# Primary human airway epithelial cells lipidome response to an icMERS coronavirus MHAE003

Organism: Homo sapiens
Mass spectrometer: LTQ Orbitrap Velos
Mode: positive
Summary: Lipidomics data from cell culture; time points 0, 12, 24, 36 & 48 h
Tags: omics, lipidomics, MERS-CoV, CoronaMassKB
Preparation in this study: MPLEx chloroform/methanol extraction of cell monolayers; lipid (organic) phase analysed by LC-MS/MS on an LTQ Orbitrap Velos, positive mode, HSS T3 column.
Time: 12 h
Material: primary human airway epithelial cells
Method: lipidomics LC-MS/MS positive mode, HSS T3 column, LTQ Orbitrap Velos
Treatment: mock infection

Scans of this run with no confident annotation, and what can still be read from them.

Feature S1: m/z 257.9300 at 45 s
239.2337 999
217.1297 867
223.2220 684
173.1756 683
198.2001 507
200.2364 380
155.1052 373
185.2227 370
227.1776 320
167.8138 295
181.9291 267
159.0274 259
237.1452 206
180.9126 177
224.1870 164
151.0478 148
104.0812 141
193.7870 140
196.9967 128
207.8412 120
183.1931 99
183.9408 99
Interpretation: No confident formula. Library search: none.

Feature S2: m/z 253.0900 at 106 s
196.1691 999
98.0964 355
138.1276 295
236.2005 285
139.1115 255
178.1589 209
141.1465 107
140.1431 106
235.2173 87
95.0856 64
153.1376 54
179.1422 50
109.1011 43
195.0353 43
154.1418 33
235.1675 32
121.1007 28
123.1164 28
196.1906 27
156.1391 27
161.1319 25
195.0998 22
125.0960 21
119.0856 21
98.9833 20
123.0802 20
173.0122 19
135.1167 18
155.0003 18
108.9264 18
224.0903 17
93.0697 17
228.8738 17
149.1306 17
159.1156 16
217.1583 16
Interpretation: Small ions: 95.0856 C7H11+. No confident formula. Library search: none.

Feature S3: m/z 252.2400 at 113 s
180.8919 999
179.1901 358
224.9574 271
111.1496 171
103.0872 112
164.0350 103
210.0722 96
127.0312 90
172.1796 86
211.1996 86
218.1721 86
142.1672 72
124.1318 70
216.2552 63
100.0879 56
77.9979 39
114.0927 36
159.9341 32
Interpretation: Small ions: 172.1796 C9H22N3+. No confident formula. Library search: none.
